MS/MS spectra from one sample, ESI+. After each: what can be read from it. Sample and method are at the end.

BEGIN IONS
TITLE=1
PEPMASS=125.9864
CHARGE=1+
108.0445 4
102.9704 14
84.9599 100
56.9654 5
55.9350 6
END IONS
Probably not a sample metabolite as such: calcium adduct ion, CaC3H4NO2+. Retention 24 s.

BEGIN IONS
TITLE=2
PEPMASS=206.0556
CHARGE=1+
206.0555 34 C5H14NNaO4P+ precursor
146.9819 100 C2H5NaO4P+ (C3H9N lost)
128.9509 5
86.0966 21 C5H12N+
85.0287 4
END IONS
[M+Na]+ of C5H14NO4P, probably Phosphocholine, C[N+](C)(C)CCOP(=O)([O-])O. Retention 22 s.
Ranked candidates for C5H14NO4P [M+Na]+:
Phosphocholine, C[N+](C)(C)CCOP(=O)([O-])O (0.88)
not listed (0.12)

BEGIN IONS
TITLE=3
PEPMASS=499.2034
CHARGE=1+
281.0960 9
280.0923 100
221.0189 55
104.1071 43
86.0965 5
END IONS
Low-mass fragments fit 104.1071 C5H14NO+, 86.0965 C5H12N+. Possible markers: 104.1071 (choline). Retention 24 s.

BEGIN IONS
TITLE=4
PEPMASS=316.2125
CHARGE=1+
316.2123 100 C16H30NO5+ precursor
217.1272 9
216.1234 77 C10H18NO4+
176.0918 20 C7H14NO4+
159.0654 21 C7H11O4+
150.0632 12
149.0601 17 C9H9O2+
128.1070 4 C7H14NO+
123.1169 14 C9H15+
115.0392 6 C5H7O3+
102.0914 45 C5H12NO+
85.0650 5 C5H9O+
84.0810 6 C5H10N+
81.0700 4 C6H9+
57.0704 4 C4H9+
END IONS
[M+H]+ of C16H29NO5; best candidate, uncertain: COC(=O)CCC(=O)OCCN1C(C)(C)CC(O)CC1(C)C. Retention 24 s.
Ranked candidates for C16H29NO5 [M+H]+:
COC(=O)CCC(=O)OCCN1C(C)(C)CC(O)CC1(C)C (0.53)
C=C(CC(=O)OC)OOCCN1C(C)(C)CC(O)CC1(C)C (0.06)
COC(=O)CCC(=O)OCCN1C(C)(C)CCC(O)C1(C)C (0.03)
not listed (0.38)

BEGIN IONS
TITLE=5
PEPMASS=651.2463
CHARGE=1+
292.1030 29 C11H18NO8+
275.0959 12
274.0924 100 C11H16NO7+
256.0819 7 C11H14NO6+
232.0818 4 C9H14NO6+
215.0552 6 C9H11O6+
214.0712 5 C9H12NO5+
197.0446 15 C9H9O5+
196.0606 4 C9H10NO4+
179.0340 10 C9H7O4+
167.0341 23 C8H7O4+
163.0603 9 C6H11O5+
151.0392 6 C8H7O3+
145.0497 11 C6H9O4+
127.0391 5 C6H7O3+
121.0285 26 C7H5O2+
97.0285 5 C5H5O2+
91.0391 5 C3H7O3+
85.0286 11 C4H5O2+
60.0449 6 C2H6NO+
END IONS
Ion C23H43N2O19+, likely [M+NH4]+ of C23H39NO19; structure open. Retention 19 s.
Ranked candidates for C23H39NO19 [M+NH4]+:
Glycan 3'-Sialyllactose, CC(=O)NC1C(O)CC(OC2C(O)C(CO)OC(OC3C(CO)OC(O)C(O)C3O)C2O)(C(=O)O)OC1C(O)C(O)CO (0.18)
CC(=O)NC1C(O)CC(O)(C(=O)O)OC1C(OC1OC(COC2OC(CO)C(O)C(O)C2O)C(O)C(O)C1O)C(O)CO (0.11)
3'-Sialyllactose, CC(=O)NC1C(O)CC(OC2C(O)C(CO)OC(OC(C(O)CO)C(O)C(O)C=O)C2O)(C(=O)O)OC1C(O)C(O)CO (0.06)
Glycan 6'-Sialyllactose, CC(=O)NC1C(O)CC(OCC2OC(OC3C(CO)OC(O)C(O)C3O)C(O)C(O)C2O)(C(=O)O)OC1C(O)C(O)CO (0.05)
CC(=O)NC1C(O)CC(OCC2OC(O)C(O)C(OC3OC(CO)C(O)C(O)C3O)C2O)(C(=O)O)OC1C(O)C(O)CO (0.05)
not listed (0.55)

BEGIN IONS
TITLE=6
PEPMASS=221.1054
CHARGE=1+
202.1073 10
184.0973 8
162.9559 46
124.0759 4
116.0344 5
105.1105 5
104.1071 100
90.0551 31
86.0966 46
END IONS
Low-mass fragments fit 104.1071 C5H14NO+, 90.0551 C3H8NO2+, 86.0966 C5H12N+. Possible markers: 104.1071 (choline), 86.0966 (leucine or isoleucine immonium). Retention 17 s.

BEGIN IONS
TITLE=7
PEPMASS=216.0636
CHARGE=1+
216.0634 14 C5H15NO6P+ precursor
199.0968 4
198.9745 7
198.0526 24 C5H13NO5P+ (H2O lost)
173.0812 15
173.0213 15 C3H10O6P+ (C2H5N lost)
159.0655 10
155.0705 15
155.0104 4 C3H8O5P+ (C2H7NO lost)
128.9510 7
124.9379 4
116.1073 5
111.0442 13
101.0598 5 C5H9O2+
100.0757 5 C5H10NO+
98.9843 21 H4O4P+
91.8928 5
85.0286 53 C4H5O2+
72.0811 6 C4H10N+
62.0605 100 C2H8NO+
60.0812 6 C3H10N+
END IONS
[M+H]+ of C5H14NO6P, probably glycerol-3-phosphoethanolamine, NCCOP(=O)(O)OCC(O)CO. Retention 21 s.
Ranked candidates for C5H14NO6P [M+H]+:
glycerol-3-phosphoethanolamine, NCCOP(=O)(O)OCC(O)CO (0.88)
not listed (0.12)

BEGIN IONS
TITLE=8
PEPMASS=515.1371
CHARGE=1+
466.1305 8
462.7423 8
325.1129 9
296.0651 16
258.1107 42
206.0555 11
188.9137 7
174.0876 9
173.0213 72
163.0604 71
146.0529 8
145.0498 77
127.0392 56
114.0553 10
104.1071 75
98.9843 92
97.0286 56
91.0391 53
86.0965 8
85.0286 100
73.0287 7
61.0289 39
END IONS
Low-mass fragments fit 174.0876 C6H12N3O3+, 163.0604 C6H11O5+, 145.0498 C6H9O4+, 127.0392 C6H7O3+, 114.0553 C5H8NO2+, 104.1071 C5H14NO+, 97.0286 C5H5O2+, 91.0391 C3H7O3+, 86.0965 C5H12N+, 85.0286 C4H5O2+, 73.0287 C3H5O2+, 61.0289 C2H5O2+. Possible markers: 163.0604 (hexose oxonium), 104.1071 (choline). Retention 23 s.

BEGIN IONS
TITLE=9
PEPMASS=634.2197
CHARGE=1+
292.1030 19 C11H18NO8+
275.0959 11
274.0924 100 C11H16NO7+
256.0818 8 C11H14NO6+
232.0818 6 C9H14NO6+
215.0552 8 C9H11O6+
214.0712 6 C9H12NO5+
197.0446 24 C9H9O5+
196.0606 8 C9H10NO4+
179.0341 16 C9H7O4+
167.0341 34 C8H7O4+
166.0500 6 C8H8NO3+
163.0603 15 C6H11O5+
151.0392 10 C8H7O3+
145.0497 17 C6H9O4+
127.0391 11 C6H7O3+
121.0285 46 C7H5O2+
97.0285 9 C5H5O2+
91.0391 11 C3H7O3+
85.0286 24 C4H5O2+
61.0289 7 C2H5O2+
60.0449 9 C2H6NO+
END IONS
Ion C23H40NO19+, likely [M+H]+ of C23H39NO19; structure open. Retention 18 s.
Ranked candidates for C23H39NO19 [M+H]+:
Glycan 3'-Sialyllactose, CC(=O)NC1C(O)CC(OC2C(O)C(CO)OC(OC3C(CO)OC(O)C(O)C3O)C2O)(C(=O)O)OC1C(O)C(O)CO (0.30)
Glycan 6'-Sialyllactose, CC(=O)NC1C(O)CC(OCC2OC(OC3C(CO)OC(O)C(O)C3O)C(O)C(O)C2O)(C(=O)O)OC1C(O)C(O)CO (0.15)
3'-Sialyllactose, CC(=O)NC1C(O)CC(OC2C(O)C(CO)OC(OC(C(O)CO)C(O)C(O)C=O)C2O)(C(=O)O)OC1C(O)C(O)CO (0.09)
CC(=O)NC1C(O)CC(OCC2OC(OC(C(O)CO)C(O)C(O)C=O)C(O)C(O)C2O)(C(=O)O)OC1C(O)C(O)CO (0.06)
CC(=O)NC1C(O)CC(OC2C(O)C(CO)OC(OC3C(O)C(O)OC(CO)C3O)C2O)(C(=O)O)OC1C(O)C(O)CO (0.04)
not listed (0.36)

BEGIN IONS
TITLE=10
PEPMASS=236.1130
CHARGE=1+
213.9413 5
195.0031 12
160.0688 8
159.0654 100 C7H11O4+ (C2H7NO2 lost)
90.9768 5
57.0340 10 C3H5O+
END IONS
[M+NH4]+ of C9H14O6; best candidate, uncertain: triacetin, CC(=O)OCC(COC(C)=O)OC(C)=O. Retention 23 s.
Ranked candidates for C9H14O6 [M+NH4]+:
triacetin, CC(=O)OCC(COC(C)=O)OC(C)=O (0.64)
not listed (0.36)

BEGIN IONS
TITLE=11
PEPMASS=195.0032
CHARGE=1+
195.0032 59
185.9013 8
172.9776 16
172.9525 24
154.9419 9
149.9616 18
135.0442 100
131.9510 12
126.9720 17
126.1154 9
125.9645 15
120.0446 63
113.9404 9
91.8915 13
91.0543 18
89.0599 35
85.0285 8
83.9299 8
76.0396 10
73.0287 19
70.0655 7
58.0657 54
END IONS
No confident match or formula. Retention 25 s.

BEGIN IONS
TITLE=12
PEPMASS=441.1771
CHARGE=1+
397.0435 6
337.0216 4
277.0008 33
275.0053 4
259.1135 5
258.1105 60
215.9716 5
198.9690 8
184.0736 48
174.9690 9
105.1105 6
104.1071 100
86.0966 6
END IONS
Low-mass fragments fit 104.1071 C5H14NO+, 86.0966 C5H12N+. Possible markers: 104.1071 (choline). Retention 22 s.

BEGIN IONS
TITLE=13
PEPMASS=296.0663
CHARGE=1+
296.0663 22 C8H20KNO6P+ precursor
236.9928 24 C5H11KO6P+ (C3H9N lost)
105.1105 6
104.1071 100 C5H14NO+ choline
86.0966 15 C5H12N+
END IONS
[M+K]+ of C8H20NO6P, probably Glycero-3-phosphocholine, C[N+](C)(C)CCOP(=O)([O-])OCC(O)CO. Retention 15 s.
Ranked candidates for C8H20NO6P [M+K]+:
Glycero-3-phosphocholine, C[N+](C)(C)CCOP(=O)([O-])OCC(O)CO (0.87)
not listed (0.13)

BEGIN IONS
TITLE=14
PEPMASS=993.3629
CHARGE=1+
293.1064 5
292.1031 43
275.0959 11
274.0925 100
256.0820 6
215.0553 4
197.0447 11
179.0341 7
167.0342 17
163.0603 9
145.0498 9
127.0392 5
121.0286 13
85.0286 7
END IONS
Low-mass fragments fit 163.0603 C6H11O5+, 145.0498 C6H9O4+, 85.0286 C4H5O2+. Retention 20 s.

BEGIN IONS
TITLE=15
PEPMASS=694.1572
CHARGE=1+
354.0242 8
353.0445 13
352.0411 100
335.0737 6
316.1038 9 C13H18NO8+
296.0665 34
292.1035 8 C11H18NO8+
280.0926 27 C12H17NaO6+•
274.0925 39 C11H16NO7+
221.0189 11
206.0558 11 C9H11NaO4+•
204.0034 6
197.0444 8 C9H9O5+
192.9874 5
179.0342 10 C9H7O4+
167.0341 8 C8H7O4+
161.9931 8
151.0393 7 C8H7O3+
148.9614 37
121.0285 6 C7H5O2+
104.1072 35 C5H14NO+
60.0813 28 C3H10N+
END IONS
Best ion formula, uncertain: C23H38KNNaO19+. Another ion of the same compound would help confirm this. Retention 17 s.

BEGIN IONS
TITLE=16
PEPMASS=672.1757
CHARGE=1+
383.0783 5
382.0834 14
381.0799 100 C12H22KO11+
331.0620 6
330.0591 57 C11H17KNO8+
288.0481 5 C9H15KNO7+
END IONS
Likely Glycan 3'-Sialyllactose, CC(=O)NC1C(O)CC(OC2C(O)C(CO)OC(OC3C(CO)OC(O)C(O)C3O)C2O)(C(=O)O)OC1C(O)C(O)CO or a close isomer (C23H39NO19, [M+K]+). Retention 18 s.
Ranked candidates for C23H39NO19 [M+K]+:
Glycan 3'-Sialyllactose, CC(=O)NC1C(O)CC(OC2C(O)C(CO)OC(OC3C(CO)OC(O)C(O)C3O)C2O)(C(=O)O)OC1C(O)C(O)CO (0.38)
3'-Sialyllactose, CC(=O)NC1C(O)CC(OC2C(O)C(CO)OC(OC(C(O)CO)C(O)C(O)C=O)C2O)(C(=O)O)OC1C(O)C(O)CO (0.08)
CC(=O)NC1C(O)CC(OC2C(CO)OC(OC3C(CO)OC(O)C(O)C3O)C(O)C2O)(C(=O)O)OC1C(O)C(O)CO (0.05)
Glycan 6'-Sialyllactose, CC(=O)NC1C(O)CC(OCC2OC(OC3C(CO)OC(O)C(O)C3O)C(O)C(O)C2O)(C(=O)O)OC1C(O)C(O)CO (0.04)
not listed (0.45)

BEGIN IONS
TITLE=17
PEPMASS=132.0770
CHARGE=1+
132.0770 67 C4H10N3O2+ precursor
90.9033 7
90.0551 100 C3H8NO2+ (CH2N2 lost)
86.0966 14
86.0602 10
END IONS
[M+H]+ of C4H9N3O2, probably Creatine, CN(CC(=O)O)C(=N)N. Likely class: Carboxylic acids and derivatives. Retention 21 s.
Ranked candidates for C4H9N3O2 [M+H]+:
Creatine, CN(CC(=O)O)C(=N)N (0.88)
not listed (0.12)

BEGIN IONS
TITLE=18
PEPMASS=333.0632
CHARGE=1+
333.0633 16 C12H14N4NaO4S+ precursor
258.1105 8
149.0600 11 C9H9O2+
123.0555 100 C6H7N2O+
104.1071 14
98.9843 6
97.0286 22 C5H5O2+
END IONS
[M+Na]+ of C12H14N4O4S, probably Sulfadimethoxine, COc1cc(NS(=O)(=O)c2ccc(N)cc2)nc(OC)n1. Likely class: Benzene and substituted derivatives. Another ion of the same compound would help confirm this. Retention 17 s.

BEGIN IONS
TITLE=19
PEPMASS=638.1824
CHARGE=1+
297.0699 8
296.0663 100
236.9928 23 C4H5N4O6S+
104.1071 74 C5H14NO+
86.0966 8 C5H12N+
END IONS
[2M+NH4]+ of C12H14N4O4S, probably Sulfadimethoxine, COc1cc(NS(=O)(=O)c2ccc(N)cc2)nc(OC)n1. Likely class: Benzene and substituted derivatives. Another ion of the same compound would help confirm this. Retention 17 s.

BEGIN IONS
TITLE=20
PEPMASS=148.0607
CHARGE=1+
148.0605 7 C5H10NO4+ precursor
130.0501 28 C5H8NO3+ (H2O lost)
111.0236 4
105.9349 4
105.0337 29
102.0551 29 C4H8NO2+ (CH2O2 lost)
90.9478 9
84.0446 100 C4H6NO+ (CH2O2 + H2O lost)
61.0401 4
END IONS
[M+H]+ of C5H9NO4, probably glutamic acid, NC(CCC(=O)O)C(=O)O. Likely class: Carboxylic acids and derivatives. Retention 22 s.
Ranked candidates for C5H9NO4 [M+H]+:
glutamic acid, NC(CCC(=O)O)C(=O)O (0.86)
not listed (0.14)

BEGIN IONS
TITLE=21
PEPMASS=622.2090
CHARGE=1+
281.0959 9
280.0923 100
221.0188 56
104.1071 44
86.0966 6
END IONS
Low-mass fragments fit 104.1071 C5H14NO+, 86.0966 C5H12N+. Possible markers: 104.1071 (choline). Retention 16 s.

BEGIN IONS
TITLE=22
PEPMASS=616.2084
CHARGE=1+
292.1031 21 C11H18NO8+
275.0959 11
274.0925 100 C11H16NO7+
256.0820 7 C11H14NO6+
232.0815 6 C9H14NO6+
215.0550 8 C9H11O6+
214.0709 6 C9H12NO5+
197.0447 25 C9H9O5+
196.0607 8 C9H10NO4+
184.0735 7
179.0342 15 C9H7O4+
172.0605 4 C7H10NO4+
168.0375 4
167.0342 30 C8H7O4+
166.0501 6 C8H8NO3+
154.0501 5 C7H8NO3+
151.0393 8 C8H7O3+
121.0286 38 C7H5O2+
85.0285 5 C4H5O2+
60.0450 8 C2H6NO+
END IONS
Tentatively CC(=O)NC1C(O)CC(OC2C(O)C(CO)OC(OC3C(O)C(O)OC(CO)C3O)C2O)(C(=O)O)OC1C(O)C(O)CO or a related isomer (C23H39NO19, [M+H-H2O]+). Retention 21 s.
Ranked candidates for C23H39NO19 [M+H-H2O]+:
Glycan 3'-Sialyllactose, CC(=O)NC1C(O)CC(OC2C(O)C(CO)OC(OC3C(CO)OC(O)C(O)C3O)C2O)(C(=O)O)OC1C(O)C(O)CO (0.30)
CC(=O)NC1C(O)CC(OC2C(O)C(CO)OC(OC3C(O)C(O)OC(CO)C3O)C2O)(C(=O)O)OC1C(O)C(O)CO (0.08)
Glycan 6'-Sialyllactose, CC(=O)NC1C(O)CC(OCC2OC(OC3C(CO)OC(O)C(O)C3O)C(O)C(O)C2O)(C(=O)O)OC1C(O)C(O)CO (0.05)
CC(=O)NC1C(O)CC(OCC2OC(O)C(O)C(O)C2OC2OC(CO)C(O)C(O)C2O)(C(=O)O)OC1C(O)C(O)CO (0.04)
CC(=O)NC1C(O)CC(OCC2OC(OC(C(O)CO)C(O)C(O)C=O)C(O)C(O)C2O)(C(=O)O)OC1C(O)C(O)CO (0.04)
not listed (0.49)

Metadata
Species: Mus musculus
Acquired on: Q Exactive
Method: C18 positive mode DDA Q Exactive
Project: Maternal Infant Mouse Antibiotics
